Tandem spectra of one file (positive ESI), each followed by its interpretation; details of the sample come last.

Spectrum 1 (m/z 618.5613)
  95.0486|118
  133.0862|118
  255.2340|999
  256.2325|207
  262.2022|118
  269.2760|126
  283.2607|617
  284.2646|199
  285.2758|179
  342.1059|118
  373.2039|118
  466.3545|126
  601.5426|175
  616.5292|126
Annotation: Tentative formulas, best first: C36H76NO6+ 0.17. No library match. Retention 9.7 min.

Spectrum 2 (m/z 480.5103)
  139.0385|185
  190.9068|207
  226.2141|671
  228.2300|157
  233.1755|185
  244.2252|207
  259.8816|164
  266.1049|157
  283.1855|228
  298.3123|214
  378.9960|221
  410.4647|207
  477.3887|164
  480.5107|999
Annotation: Ion formula probably C32H66NO+. This scan alone may not settle the call. Some main peaks are unassigned, so the spectrum may be mixed. Retention 9.2 min.

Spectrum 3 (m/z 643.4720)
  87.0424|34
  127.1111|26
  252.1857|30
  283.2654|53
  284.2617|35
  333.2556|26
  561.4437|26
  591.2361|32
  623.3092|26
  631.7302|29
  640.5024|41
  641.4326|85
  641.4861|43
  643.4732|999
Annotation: Fragments with one fitting formula: 87.0424 C4H7O2+. Formula: undetermined. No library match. Retention 8.0 min.

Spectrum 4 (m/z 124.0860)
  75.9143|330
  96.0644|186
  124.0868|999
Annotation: Composition C6H10N3+; not identified further. This scan alone may not settle the call. Retention 8.1 min.

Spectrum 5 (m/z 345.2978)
  81.0645|192
  89.0588|181
  93.0723|198
  95.0858|593 [C7H11+]
  97.1076|203
  111.1188|265 [C8H15+]
  235.2413|367 [C17H31+]
  253.2526|626 [C17H33O+]
  254.2680|181
  267.2135|198
  271.2597|226
  327.2887|999 [C20H39O3+]
  328.2978|288
  329.2941|181
Annotation: Likely the lipid MG 17:0 (C20H40O4, [M+H]+). Estimated probability 0.73. Retention 7.4 min.

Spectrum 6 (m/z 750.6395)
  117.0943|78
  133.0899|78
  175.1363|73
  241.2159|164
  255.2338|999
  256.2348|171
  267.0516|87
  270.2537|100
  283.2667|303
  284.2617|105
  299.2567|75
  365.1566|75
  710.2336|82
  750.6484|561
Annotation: Formula: undetermined. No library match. Retention 9.2 min.

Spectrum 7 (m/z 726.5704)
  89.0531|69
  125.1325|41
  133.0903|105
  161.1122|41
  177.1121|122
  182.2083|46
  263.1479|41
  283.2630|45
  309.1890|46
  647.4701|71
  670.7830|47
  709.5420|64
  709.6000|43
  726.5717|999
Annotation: Ion formula probably C38H80NO11+. Retention 8.0 min.

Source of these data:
Organism: Homo sapiens
MS platform: maXis
Study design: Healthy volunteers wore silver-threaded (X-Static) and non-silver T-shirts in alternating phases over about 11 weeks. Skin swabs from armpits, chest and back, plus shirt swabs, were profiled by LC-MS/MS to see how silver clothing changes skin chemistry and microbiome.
Method: reverse phase C18, positive ESI, Maxis Impact II
Clinical group: healthy
Material: skin swab, chest
Time: Week 12
Dataset: Lululemon clothes study
Accession: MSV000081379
